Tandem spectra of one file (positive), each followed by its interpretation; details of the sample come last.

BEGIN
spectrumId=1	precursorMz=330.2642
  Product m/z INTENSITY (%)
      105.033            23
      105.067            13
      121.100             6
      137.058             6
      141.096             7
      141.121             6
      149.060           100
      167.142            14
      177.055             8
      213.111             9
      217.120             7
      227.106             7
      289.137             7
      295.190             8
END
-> Ion formula probably C18H36NO4+. This scan alone may not settle the call. Observed at 201 s.
Peak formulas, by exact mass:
- 167.142: C11H19O+
- 149.060: C9H9O2+
- 137.058: C8H9O2+
- 121.100: C9H13+
- 105.033: C7H5O+

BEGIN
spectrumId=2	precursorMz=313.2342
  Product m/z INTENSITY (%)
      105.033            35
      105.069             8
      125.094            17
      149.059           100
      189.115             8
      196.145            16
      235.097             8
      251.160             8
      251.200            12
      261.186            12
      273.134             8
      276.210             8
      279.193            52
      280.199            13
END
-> Ion formula probably C18H33O4+. Another ion of the same compound would help confirm this. Observed at 281 s.
Peak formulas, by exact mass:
- 279.193: C17H27O3+ (loss of CH6O)
- 261.186: C17H25O2+ (loss of CH8O2)
- 251.200: C16H27O2+ (loss of C2H6O2)
- 149.059: C9H9O2+
- 125.094: C8H13O+
- 105.069: C8H9+
- 105.033: C7H5O+

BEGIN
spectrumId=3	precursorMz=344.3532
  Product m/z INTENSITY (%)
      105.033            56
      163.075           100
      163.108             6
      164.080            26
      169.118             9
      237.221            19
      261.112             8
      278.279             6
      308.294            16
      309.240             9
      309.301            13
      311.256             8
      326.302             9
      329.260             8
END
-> Ion formula probably C21H46NO2+. This scan alone may not settle the call. Observed at 315 s.

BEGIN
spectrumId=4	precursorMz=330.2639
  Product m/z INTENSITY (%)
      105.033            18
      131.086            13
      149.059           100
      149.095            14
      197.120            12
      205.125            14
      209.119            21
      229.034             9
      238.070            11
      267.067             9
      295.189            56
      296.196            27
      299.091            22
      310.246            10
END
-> Ion formula probably C18H36NO4+. Much of the strong signal is not assigned to this ion. Observed at 226 s.

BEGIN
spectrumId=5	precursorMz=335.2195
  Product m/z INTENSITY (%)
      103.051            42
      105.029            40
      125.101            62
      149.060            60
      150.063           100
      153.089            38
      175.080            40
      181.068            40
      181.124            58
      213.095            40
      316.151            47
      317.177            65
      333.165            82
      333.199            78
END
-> Ion formula probably C20H31O4+. This scan alone may not settle the call. Observed at 225 s.

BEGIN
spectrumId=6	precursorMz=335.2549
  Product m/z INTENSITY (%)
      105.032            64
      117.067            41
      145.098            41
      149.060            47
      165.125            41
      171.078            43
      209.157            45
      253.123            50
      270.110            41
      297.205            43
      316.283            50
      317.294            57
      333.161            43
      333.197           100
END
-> Ion formula probably C19H36NaO3+. Another ion of the same compound would help confirm this. Observed at 290 s.

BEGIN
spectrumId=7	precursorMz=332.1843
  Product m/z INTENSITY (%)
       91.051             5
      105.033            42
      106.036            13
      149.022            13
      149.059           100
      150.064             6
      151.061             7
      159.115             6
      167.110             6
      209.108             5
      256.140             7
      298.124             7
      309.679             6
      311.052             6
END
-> Ion formula probably C19H26NO4+. Another ion of the same compound would help confirm this. Observed at 373 s.
Peak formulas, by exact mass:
- 159.115: C12H15+
- 149.059: C9H9O2+
- 149.022: C8H5O3+
- 105.033: C7H5O+

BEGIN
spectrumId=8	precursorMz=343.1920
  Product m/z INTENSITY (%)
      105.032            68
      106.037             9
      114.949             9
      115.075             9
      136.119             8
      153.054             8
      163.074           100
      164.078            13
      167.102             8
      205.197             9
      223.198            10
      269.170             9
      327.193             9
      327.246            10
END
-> Ion formula probably C21H27O4+. This scan alone may not settle the call. Observed at 335 s.
Peak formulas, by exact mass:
- 163.074: C10H11O2+
- 153.054: C8H9O3+
- 115.075: C6H11O2+
- 105.032: C7H5O+

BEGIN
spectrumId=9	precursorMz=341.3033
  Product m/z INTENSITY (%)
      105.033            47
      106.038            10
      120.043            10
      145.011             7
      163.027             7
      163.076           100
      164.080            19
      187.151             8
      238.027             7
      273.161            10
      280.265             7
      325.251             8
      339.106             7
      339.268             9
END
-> Ion formula probably C21H41O3+. Possibly formed in the source. Observed at 400 s.

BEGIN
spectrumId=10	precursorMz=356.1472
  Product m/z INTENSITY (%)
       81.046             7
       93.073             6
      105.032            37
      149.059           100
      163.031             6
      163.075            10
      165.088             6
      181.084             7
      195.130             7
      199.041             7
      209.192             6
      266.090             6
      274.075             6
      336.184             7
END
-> Ion formula probably C20H22NO5+. Observed at 325 s.
Peak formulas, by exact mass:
- 181.084: C10H13O3+
- 165.088: C10H13O2+
- 163.075: C10H11O2+
- 149.059: C9H9O2+
- 105.032: C7H5O+

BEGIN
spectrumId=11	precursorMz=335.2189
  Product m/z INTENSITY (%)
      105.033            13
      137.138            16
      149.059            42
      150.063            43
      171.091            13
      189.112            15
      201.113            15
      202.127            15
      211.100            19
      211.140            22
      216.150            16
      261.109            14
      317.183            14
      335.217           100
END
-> Ion formula probably C20H31O4+. This scan alone may not settle the call. Observed at 280 s.

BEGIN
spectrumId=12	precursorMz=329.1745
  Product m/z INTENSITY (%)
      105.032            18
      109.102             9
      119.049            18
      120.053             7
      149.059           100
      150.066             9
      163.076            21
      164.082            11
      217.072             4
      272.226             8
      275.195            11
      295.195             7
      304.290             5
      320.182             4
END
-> Ion formula probably C20H25O4+. Observed at 343 s.
Peak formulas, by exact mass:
- 163.076: C10H11O2+
- 149.059: C9H9O2+
- 119.049: C8H7O+
- 109.102: C8H13+
- 105.032: C7H5O+

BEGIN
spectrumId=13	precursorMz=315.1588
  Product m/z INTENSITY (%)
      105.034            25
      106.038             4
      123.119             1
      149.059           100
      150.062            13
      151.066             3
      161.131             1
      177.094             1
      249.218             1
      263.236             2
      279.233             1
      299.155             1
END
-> Ion formula probably C19H23O4+. Observed at 321 s.
Peak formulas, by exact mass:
- 149.059: C9H9O2+
- 105.034: C7H5O+

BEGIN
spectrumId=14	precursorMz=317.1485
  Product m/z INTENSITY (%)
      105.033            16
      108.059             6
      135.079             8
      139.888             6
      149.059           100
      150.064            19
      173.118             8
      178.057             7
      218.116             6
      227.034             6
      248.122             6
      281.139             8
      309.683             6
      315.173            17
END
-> Likely formula C17H20N2O4 ([M+H]+, ion C17H21N2O4+). This scan alone may not settle the call. Observed at 214 s.
Peak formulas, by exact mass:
- 218.116: C13H16NO2+ (loss of C4H5NO2)
- 173.118: C9H17O3+
- 149.059: C9H9O2+
- 135.079: C9H11O+
- 105.033: C7H5O+

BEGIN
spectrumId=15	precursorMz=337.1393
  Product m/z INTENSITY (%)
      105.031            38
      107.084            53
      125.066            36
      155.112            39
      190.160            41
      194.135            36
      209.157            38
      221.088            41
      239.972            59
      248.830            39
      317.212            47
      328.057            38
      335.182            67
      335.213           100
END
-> Ion formula probably C19H22NaO4+. Another ion of the same compound would help confirm this. Observed at 251 s.

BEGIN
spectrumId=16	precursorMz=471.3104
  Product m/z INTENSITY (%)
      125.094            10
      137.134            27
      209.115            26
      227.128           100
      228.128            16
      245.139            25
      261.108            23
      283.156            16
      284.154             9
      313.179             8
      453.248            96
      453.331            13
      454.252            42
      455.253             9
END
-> Ion formula probably C29H43O5+. The call may need more than this one scan. Observed at 282 s.

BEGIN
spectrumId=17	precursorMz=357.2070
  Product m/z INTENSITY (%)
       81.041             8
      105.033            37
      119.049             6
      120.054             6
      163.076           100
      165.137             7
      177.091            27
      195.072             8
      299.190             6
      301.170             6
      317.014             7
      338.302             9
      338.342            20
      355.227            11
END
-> Ion formula probably C22H29O4+. This scan alone may not settle the call. Observed at 382 s.

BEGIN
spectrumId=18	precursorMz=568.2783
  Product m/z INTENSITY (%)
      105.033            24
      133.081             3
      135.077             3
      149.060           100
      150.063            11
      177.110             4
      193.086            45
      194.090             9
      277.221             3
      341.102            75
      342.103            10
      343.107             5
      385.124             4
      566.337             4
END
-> Ion formula probably C28H42NO11+. Observed at 360 s.
Peak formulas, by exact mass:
- 193.086: C11H13O3+
- 149.060: C9H9O2+
- 105.033: C7H5O+

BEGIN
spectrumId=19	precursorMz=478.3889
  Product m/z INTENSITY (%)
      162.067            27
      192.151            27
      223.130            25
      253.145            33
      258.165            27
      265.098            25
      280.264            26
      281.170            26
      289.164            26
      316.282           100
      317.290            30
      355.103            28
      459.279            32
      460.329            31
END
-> Ion formula probably C29H52NO4+. This scan alone may not settle the call. Observed at 277 s.

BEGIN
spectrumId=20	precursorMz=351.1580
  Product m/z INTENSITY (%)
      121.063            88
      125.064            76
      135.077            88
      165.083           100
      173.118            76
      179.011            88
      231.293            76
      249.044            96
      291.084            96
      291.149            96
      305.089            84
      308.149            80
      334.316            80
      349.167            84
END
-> Ion formula probably C20H24NaO4+. Another ion of the same compound would help confirm this. Observed at 341 s.

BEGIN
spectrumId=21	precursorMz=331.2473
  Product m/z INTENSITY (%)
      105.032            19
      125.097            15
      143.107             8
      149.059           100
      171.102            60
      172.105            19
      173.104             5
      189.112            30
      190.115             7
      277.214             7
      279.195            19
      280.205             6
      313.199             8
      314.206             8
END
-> Tentatively 9-(9-hydroxynonoxy)-9-oxononanoic acid, O=C(O)CCCCCCCC(=O)OCCCCCCCCCO (C18H34O5, [M+H]+). Observed at 281 s.
Peak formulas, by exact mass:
- 279.195: C17H27O3+ (loss of CH8O2)
- 277.214: C18H29O2+ (loss of 3 H2O)
- 189.112: C9H17O4+
- 171.102: C9H15O3+
- 149.059: C9H9O2+
- 143.107: C8H15O2+
- 105.032: C7H5O+
Structure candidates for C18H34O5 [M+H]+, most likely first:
- 0.60 9-(9-hydroxynonoxy)-9-oxononanoic acid, O=C(O)CCCCCCCC(=O)OCCCCCCCCCO
- 0.40 other

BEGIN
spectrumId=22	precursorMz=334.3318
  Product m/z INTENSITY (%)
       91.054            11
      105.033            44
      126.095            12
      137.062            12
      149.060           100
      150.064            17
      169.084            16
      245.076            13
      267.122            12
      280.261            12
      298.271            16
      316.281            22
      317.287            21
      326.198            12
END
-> Ion formula probably C19H44NO3+. Another ion of the same compound would help confirm this. Much of the strong signal is not assigned to this ion. Observed at 282 s.

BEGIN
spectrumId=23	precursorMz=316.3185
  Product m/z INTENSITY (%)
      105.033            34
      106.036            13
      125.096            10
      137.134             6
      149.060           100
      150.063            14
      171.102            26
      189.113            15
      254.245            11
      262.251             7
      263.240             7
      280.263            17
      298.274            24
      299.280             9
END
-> Ion formula probably C19H42NO2+. This scan alone may not settle the call. Observed at 296 s.

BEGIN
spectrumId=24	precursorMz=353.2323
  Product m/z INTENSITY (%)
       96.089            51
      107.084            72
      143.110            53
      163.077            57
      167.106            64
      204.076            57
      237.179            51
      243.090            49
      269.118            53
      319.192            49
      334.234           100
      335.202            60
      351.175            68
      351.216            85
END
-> Ion formula probably C18H34NaO5+. Another ion of the same compound would help confirm this. Observed at 281 s.

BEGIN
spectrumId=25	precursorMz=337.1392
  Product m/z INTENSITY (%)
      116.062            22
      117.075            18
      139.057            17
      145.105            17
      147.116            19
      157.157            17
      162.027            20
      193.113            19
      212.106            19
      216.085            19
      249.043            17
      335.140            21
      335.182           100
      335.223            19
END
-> Ion formula probably C19H22NaO4+. Another ion of the same compound would help confirm this. Observed at 211 s.

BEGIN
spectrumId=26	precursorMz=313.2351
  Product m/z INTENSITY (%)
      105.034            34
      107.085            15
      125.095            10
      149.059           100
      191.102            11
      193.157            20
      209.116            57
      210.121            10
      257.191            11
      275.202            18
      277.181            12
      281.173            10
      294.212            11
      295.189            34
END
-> Ion formula probably C18H33O4+. This scan alone may not settle the call. Observed at 228 s.
Peak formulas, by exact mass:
- 193.157: C13H21O+
- 149.059: C9H9O2+
- 125.095: C8H13O+
- 107.085: C8H11+
- 105.034: C7H5O+

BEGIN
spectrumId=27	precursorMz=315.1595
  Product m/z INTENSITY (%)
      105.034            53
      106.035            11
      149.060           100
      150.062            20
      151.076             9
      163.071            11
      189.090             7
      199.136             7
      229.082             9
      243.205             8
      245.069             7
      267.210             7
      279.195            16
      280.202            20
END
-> Ion formula probably C19H23O4+. Observed at 272 s.
Peak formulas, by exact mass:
- 229.082: C14H13O3+ (loss of C5H10O)
- 189.090: C12H13O2+
- 151.076: C9H11O2+
- 149.060: C9H9O2+
- 105.034: C7H5O+

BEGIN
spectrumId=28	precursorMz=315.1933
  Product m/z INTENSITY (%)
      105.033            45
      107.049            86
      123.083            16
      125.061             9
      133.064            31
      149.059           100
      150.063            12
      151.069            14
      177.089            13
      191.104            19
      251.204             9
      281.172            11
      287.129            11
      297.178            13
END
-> Ion formula probably C20H27O3+. Observed at 217 s.
Peak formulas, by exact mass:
- 191.104: C12H15O2+
- 177.089: C11H13O2+
- 149.059: C9H9O2+
- 133.064: C9H9O+
- 107.049: C7H7O+
- 105.033: C7H5O+
Structure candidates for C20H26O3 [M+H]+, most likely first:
- 0.24 Estradiol acetate, CC(=O)Oc1ccc2c(c1)CCC1C2CCC2(C)C(O)CCC12
- 0.76 other

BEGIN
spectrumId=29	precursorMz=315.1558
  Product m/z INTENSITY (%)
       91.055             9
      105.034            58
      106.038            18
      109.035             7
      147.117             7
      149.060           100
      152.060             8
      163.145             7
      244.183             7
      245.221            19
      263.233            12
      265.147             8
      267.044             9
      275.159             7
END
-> Ion formula probably C19H23O4+. This scan alone may not settle the call. Observed at 375 s.
Peak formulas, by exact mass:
- 149.060: C9H9O2+
- 147.117: C11H15+
- 105.034: C7H5O+
- 91.055: C7H7+

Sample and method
Organism: Homo sapiens
MS platform: maXis
Material: skin swab
Title: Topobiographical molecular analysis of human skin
